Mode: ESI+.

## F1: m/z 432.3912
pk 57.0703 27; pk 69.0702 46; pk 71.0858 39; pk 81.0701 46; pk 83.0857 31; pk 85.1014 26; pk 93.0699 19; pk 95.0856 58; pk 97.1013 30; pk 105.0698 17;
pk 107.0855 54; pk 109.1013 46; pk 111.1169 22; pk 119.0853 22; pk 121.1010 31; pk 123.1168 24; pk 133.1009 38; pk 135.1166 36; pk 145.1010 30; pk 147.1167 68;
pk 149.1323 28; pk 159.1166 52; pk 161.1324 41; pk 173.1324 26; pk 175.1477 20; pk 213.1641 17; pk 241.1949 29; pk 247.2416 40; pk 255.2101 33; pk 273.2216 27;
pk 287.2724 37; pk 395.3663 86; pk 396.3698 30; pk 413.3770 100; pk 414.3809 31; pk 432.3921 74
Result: C29H51O2+; most likely C29H50O2 as [M+H]+. No structure assigned. Class: Steroids and steroid derivatives. The selected precursor is its M+1 isotope peak. CE 28.

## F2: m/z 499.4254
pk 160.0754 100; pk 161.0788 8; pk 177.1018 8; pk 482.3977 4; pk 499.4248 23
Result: [M+H]+ of C32H54N2O2; probably N-behenoyl-5-hydroxytryptamide, CCCCCCCCCCCCCCCCCCCCCC(=O)NCCc1c[nH]c2ccc(O)cc12 or a near isomer. Class: Indoles and derivatives. CE 28.
Peak assignments: 499.4248 C32H55N2O2+ precursor; 482.3977 C32H52NO2+; 177.1018 C10H13N2O+; 160.0754 C10H10NO+
Candidates for C32H54N2O2 [M+H]+, with the chance of each: N-behenoyl-5-hydroxytryptamide, CCCCCCCCCCCCCCCCCCCCCC(=O)NCCc1c[nH]c2ccc(O)cc12, p=0.89; something else, p=0.11

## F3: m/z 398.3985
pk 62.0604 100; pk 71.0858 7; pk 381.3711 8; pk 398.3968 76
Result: C25H52NO2+; most likely C25H51NO2 as [M+H]+. No structure assigned. Class: Organonitrogen compounds. CE 28.
Peak assignments: 398.3968 C25H52NO2+ precursor; 71.0858 C5H11+; 62.0604 C2H8NO+
Candidates for C25H51NO2 [M+H]+, with the chance of each: Tricosanoyl Ethanolamide, CCCCCCCCCCCCCCCCCCCCCCC(=O)NCCO, p=0.25; something else, p=0.75

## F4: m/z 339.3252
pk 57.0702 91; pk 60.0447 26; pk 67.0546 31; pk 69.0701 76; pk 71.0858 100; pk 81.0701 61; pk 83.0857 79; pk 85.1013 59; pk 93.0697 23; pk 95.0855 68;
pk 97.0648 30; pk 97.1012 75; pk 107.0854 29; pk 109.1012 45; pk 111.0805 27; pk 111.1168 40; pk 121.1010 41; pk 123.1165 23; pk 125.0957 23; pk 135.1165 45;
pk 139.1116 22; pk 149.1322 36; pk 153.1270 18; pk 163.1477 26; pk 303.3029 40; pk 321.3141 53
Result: Tentatively 8-hydroxydocosanoic acid, CCCCCCCCCCCCCCC(O)CCCCCCC(=O)O or a related isomer (C22H44O3, [M+H-H2O]+). Class: Fatty Acyls. CE 28.
Peak assignments: 321.3141 C22H41O+; 163.1477 C12H19+; 153.1270 C10H17O+; 149.1322 C11H17+; 139.1116 C9H15O+; 135.1165 C10H15+; 125.0957 C8H13O+; 123.1165 C9H15+; 121.1010 C9H13+; 111.1168 C8H15+; 111.0805 C7H11O+; 109.1012 C8H13+; 107.0854 C8H11+; 97.1012 C7H13+; 97.0648 C6H9O+; 95.0855 C7H11+; 93.0697 C7H9+; 85.1013 C6H13+; 83.0857 C6H11+; 81.0701 C6H9+; 71.0858 C5H11+; 69.0701 C5H9+; 67.0546 C5H7+; 57.0702 C4H9+

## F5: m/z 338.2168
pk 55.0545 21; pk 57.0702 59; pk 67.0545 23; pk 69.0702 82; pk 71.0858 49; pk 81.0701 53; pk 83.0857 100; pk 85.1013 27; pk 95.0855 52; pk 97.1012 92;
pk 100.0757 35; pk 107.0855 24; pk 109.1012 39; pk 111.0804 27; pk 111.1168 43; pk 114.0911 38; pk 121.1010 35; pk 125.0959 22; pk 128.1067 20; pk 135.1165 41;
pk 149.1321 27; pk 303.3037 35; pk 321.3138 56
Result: Ion formula probably C15H32NO7+. This spectrum alone may not be enough to confirm it. CE 28.
Peak assignments: 149.1321 C11H17+; 135.1165 C10H15+; 125.0959 C8H13O+; 121.1010 C9H13+; 111.1168 C8H15+; 111.0804 C7H11O+; 109.1012 C8H13+; 107.0855 C8H11+; 97.1012 C7H13+; 95.0855 C7H11+; 85.1013 C6H13+; 83.0857 C6H11+; 81.0701 C6H9+; 71.0858 C5H11+; 69.0702 C5H9+; 67.0545 C5H7+; 57.0702 C4H9+; 55.0545 C4H7+

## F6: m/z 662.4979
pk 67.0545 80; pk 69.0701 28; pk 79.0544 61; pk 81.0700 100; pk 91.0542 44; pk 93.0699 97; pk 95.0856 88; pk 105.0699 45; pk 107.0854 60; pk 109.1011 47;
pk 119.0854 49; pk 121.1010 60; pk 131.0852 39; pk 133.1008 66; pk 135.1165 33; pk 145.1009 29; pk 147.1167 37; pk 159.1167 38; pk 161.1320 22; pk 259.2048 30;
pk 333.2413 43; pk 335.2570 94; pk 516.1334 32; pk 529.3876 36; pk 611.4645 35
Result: Ion formula probably C39H68NO7+. CE 28.
Peak assignments: 529.3876 C33H53O5+; 335.2570 C21H35O3+; 333.2413 C21H33O3+; 259.2048 C18H27O+; 161.1320 C12H17+; 159.1167 C12H15+; 147.1167 C11H15+; 145.1009 C11H13+; 135.1165 C10H15+; 133.1008 C10H13+; 131.0852 C10H11+; 121.1010 C9H13+; 119.0854 C9H11+; 109.1011 C8H13+; 107.0854 C8H11+; 105.0699 C8H9+; 95.0856 C7H11+; 93.0699 C7H9+; 91.0542 C7H7+; 81.0700 C6H9+; 79.0544 C6H7+; 69.0701 C5H9+; 67.0545 C5H7+

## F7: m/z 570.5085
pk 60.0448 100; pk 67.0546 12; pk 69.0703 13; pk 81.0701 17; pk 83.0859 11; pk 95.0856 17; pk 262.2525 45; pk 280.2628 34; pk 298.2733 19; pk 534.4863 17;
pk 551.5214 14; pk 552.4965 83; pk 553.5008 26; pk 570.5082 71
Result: C34H68NO5+; most likely C34H67NO5 as [M+H]+. No structure assigned. CE 28.
Peak assignments: 570.5082 C34H68NO5+ precursor; 534.4863 C34H64NO3+; 298.2733 C18H36NO2+; 280.2628 C18H34NO+; 262.2525 C18H32N+; 95.0856 C7H11+; 83.0859 C6H11+; 81.0701 C6H9+; 69.0703 C5H9+; 67.0546 C5H7+; 60.0448 C2H6NO+

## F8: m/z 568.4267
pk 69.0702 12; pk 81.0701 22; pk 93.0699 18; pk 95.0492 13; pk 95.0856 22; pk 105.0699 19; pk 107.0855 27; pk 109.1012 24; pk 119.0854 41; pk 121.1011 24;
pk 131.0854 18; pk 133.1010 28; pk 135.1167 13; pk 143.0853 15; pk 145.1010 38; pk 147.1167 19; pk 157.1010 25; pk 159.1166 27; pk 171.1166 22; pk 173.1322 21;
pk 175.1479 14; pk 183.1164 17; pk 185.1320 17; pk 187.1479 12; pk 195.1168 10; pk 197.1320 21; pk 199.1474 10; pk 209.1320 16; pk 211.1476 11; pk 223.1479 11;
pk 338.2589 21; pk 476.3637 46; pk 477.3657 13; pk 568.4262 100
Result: Fragments with one fitting formula: 173.1322 C13H17+, 171.1166 C13H15+, 159.1166 C12H15+, 157.1010 C12H13+, 147.1167 C11H15+, 145.1010 C11H13+, 143.0853 C11H11+, 135.1167 C10H15+, 133.1010 C10H13+, 131.0854 C10H11+, 121.1011 C9H13+, 119.0854 C9H11+, 109.1012 C8H13+, 107.0855 C8H11+, 105.0699 C8H9+, 95.0856 C7H11+, 95.0492 C6H7O+, 93.0699 C7H9+, 81.0701 C6H9+, 69.0702 C5H9+. Formula candidates: C36H59NO2P+ 0.11. CE 28.

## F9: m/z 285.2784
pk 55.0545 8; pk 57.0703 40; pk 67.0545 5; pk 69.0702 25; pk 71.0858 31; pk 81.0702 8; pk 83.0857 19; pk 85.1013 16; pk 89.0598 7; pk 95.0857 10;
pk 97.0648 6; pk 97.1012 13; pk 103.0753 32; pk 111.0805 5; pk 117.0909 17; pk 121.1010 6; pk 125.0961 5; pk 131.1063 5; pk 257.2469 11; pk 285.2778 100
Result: Tentatively stearic acid, CCCCCCCCCCCCCCCCCC(=O)O or a related isomer (C18H36O2, [M+H]+). Class: Fatty Acyls. CE 28.
Peak assignments: 285.2778 C18H37O2+ precursor; 257.2469 C16H33O2+; 131.1063 C7H15O2+; 125.0961 C8H13O+; 121.1010 C9H13+; 117.0909 C6H13O2+; 111.0805 C7H11O+; 103.0753 C5H11O2+; 97.1012 C7H13+; 97.0648 C6H9O+; 95.0857 C7H11+; 85.1013 C6H13+; 83.0857 C6H11+; 81.0702 C6H9+; 71.0858 C5H11+; 69.0702 C5H9+; 67.0545 C5H7+; 57.0703 C4H9+; 55.0545 C4H7+
Candidates for C18H36O2 [M+H]+, with the chance of each: stearic acid, CCCCCCCCCCCCCCCCCC(=O)O, p=0.51; ethyl hexadecanoate, CCCCCCCCCCCCCCCC(=O)OCC, p=0.06; something else, p=0.43

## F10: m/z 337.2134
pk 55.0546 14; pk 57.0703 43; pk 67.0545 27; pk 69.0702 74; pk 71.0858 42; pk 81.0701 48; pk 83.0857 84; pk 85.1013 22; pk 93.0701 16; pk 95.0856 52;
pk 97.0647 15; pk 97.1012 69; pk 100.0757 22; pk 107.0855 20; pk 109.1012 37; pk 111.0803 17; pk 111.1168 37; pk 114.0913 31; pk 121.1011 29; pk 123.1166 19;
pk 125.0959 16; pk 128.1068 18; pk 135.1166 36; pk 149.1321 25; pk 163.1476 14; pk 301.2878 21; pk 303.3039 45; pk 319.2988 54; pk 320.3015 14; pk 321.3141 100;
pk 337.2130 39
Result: Fragments with one fitting formula: 163.1476 C12H19+, 149.1321 C11H17+, 135.1166 C10H15+, 128.1068 C7H14NO+, 125.0959 C8H13O+, 123.1166 C9H15+, 121.1011 C9H13+, 114.0913 C6H12NO+, 111.1168 C8H15+, 111.0803 C7H11O+, 109.1012 C8H13+, 107.0855 C8H11+, 100.0757 C5H10NO+, 97.1012 C7H13+, 97.0647 C6H9O+, 95.0856 C7H11+, 93.0701 C7H9+, 85.1013 C6H13+, 83.0857 C6H11+, 81.0701 C6H9+, 71.0858 C5H11+, 69.0702 C5H9+, 67.0545 C5H7+, 57.0703 C4H9+, 55.0546 C4H7+. CE 28.

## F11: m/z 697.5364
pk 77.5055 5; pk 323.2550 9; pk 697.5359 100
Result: C42H74NaO6+; most likely C42H74O6 as [M+Na]+. No structure assigned. Another ion of the same compound would help confirm this. CE 28.
Peak assignments: 697.5359 C42H74NaO6+ precursor; 323.2550 C18H36NaO3+

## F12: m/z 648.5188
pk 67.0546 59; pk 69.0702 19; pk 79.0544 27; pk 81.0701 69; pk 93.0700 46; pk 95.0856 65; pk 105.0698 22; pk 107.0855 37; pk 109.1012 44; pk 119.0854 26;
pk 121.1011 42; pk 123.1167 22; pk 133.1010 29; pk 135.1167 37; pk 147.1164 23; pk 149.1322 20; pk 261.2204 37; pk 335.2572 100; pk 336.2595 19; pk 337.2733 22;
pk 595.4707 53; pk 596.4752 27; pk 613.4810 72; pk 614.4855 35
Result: Ion formula probably C39H70NO6+. CE 28.
Peak assignments: 613.4810 C39H65O5+; 595.4707 C39H63O4+; 337.2733 C21H37O3+; 335.2572 C21H35O3+; 261.2204 C18H29O+; 149.1322 C11H17+; 147.1164 C11H15+; 135.1167 C10H15+; 133.1010 C10H13+; 123.1167 C9H15+; 121.1011 C9H13+; 119.0854 C9H11+; 109.1012 C8H13+; 107.0855 C8H11+; 105.0698 C8H9+; 95.0856 C7H11+; 93.0700 C7H9+; 81.0701 C6H9+; 79.0544 C6H7+; 69.0702 C5H9+; 67.0546 C5H7+

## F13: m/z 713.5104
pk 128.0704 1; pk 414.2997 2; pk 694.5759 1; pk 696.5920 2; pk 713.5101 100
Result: Ion formula probably C42H74KO6+. Another ion of the same compound would help confirm this. CE 28.

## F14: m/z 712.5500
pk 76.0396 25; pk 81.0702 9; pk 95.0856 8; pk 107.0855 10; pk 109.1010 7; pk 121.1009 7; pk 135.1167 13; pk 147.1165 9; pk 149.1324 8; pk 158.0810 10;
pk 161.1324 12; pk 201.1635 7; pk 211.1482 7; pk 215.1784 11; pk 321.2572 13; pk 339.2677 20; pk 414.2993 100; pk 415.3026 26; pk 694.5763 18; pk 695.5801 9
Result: Tentatively CCCCCC=CCC=CCCCCCCCC(=O)OC1CCC2(C)C(CCC3C2CC(O)C2(C)C(C(C)CCC(=O)NCC(=O)O)CCC32)C1 or a related isomer (C44H73NO6, [M+H]+). CE 28.
Peak assignments: 414.2993 C26H40NO3+; 339.2677 C24H35O+; 321.2572 C24H33+; 215.1784 C16H23+; 211.1482 C16H19+; 201.1635 C15H21+; 161.1324 C12H17+; 158.0810 C7H12NO3+; 149.1324 C11H17+; 147.1165 C11H15+; 135.1167 C10H15+; 121.1009 C9H13+; 109.1010 C8H13+; 107.0855 C8H11+; 95.0856 C7H11+; 81.0702 C6H9+; 76.0396 C2H6NO2+
Candidates for C44H73NO6 [M+H]+, with the chance of each: CCCCCC=CCC=CCCCCCCCC(=O)OC1CCC2(C)C(CCC3C2CC(O)C2(C)C(C(C)CCC(=O)NCC(=O)O)CCC32)C1, p=0.59; CCCCCCC(O)CC=CCCCCCCCC(=O)OC1CC2C(CCC3C=CCCC32C)C2CCC(C(C)CCC(=O)NCC(=O)O)C12C (in silico), p=0.03; something else, p=0.38

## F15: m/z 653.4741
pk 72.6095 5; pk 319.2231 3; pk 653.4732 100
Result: Ion formula C39H66NaO6+; adduct and structure open. Another ion of the same compound would help confirm this. CE 28.
